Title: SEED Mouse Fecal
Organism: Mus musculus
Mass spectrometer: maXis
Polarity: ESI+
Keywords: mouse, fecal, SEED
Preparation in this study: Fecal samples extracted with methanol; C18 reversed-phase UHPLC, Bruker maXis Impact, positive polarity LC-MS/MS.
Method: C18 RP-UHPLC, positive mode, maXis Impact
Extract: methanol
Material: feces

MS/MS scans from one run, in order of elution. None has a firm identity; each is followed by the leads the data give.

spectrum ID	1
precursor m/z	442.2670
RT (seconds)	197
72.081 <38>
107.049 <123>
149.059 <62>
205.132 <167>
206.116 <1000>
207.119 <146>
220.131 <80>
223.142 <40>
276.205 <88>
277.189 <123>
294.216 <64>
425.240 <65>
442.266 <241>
Ion C25H36N3O4+, likely [M+H]+ of C25H35N3O4; structure open. (p = 0.87).
Annotated peaks: 107.049 C7H7O+; 149.059 C9H9O2+; 205.132 C12H17N2O+; 206.116 C12H16NO2+; 220.131 C13H18NO2+; 276.205 C16H26N3O+; 277.189 C16H25N2O2+; 294.216 C16H28N3O2+; 425.240 C25H33N2O4+ (NH3 lost); 442.266 precursor
Chance of each structure for C25H35N3O4 [M+H]+: NCCCCN(CCCNC(=O)CCc1ccc(O)cc1)C(=O)CCc1ccc(O)cc1 (in silico) 0.11; O=C(CCc1ccc(O)cc1)NCCCCNCCCNC(=O)CCc1ccc(O)cc1 (in silico) 0.05; none of these 0.84

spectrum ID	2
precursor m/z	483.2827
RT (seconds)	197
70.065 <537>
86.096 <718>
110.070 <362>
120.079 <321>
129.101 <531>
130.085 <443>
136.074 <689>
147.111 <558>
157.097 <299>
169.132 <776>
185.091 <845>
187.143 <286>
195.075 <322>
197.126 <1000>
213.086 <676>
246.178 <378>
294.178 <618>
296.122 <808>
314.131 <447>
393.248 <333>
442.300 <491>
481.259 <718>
Small ions: 86.096 C5H12N+, 70.065 C4H8N+. Often a marker: 86.096 (leucine or isoleucine immonium), 70.065 (proline immonium); isomers are possible.

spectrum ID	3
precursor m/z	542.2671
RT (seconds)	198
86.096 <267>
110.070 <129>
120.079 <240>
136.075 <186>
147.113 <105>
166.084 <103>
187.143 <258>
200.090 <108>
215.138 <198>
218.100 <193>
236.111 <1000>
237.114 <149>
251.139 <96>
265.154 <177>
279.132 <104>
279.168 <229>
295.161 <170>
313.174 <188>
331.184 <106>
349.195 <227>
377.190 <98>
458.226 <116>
Ion C25H40N3O10+, likely [M+H]+ of C25H39N3O10; structure open. (p = 0.88).
Annotated peaks: 86.096 C5H12N+; 110.070 C5H8N3+; 120.079 C8H10N+; 136.075 C8H10NO+; 147.113 C6H15N2O2+; 166.084 C9H12NO2+; 187.143 C9H19N2O2+; 200.090 C9H14NO4+; 215.138 C10H19N2O3+; 218.100 C9H16NO5+; 236.111 C9H18NO6+; 265.154 C14H21N2O3+; 279.132 C14H19N2O4+; 279.168 C15H23N2O3+; 331.184 C15H27N2O6+; 349.195 C15H29N2O7+; 458.226 C24H32N3O6+ (CH8O4 lost)
Chance of each structure for C25H39N3O10 [M+H]+: CC(C)CC(NC(=O)C(NCC(=O)C(O)C(O)C(O)CO)C(C)O)C(=O)NC(Cc1ccccc1)C(=O)O (in silico) 0.15; CCC(C)C(NC(=O)C(NCC(=O)C(O)C(O)C(O)CO)C(C)O)C(=O)NC(Cc1ccccc1)C(=O)O (in silico) 0.03; none of these 0.82
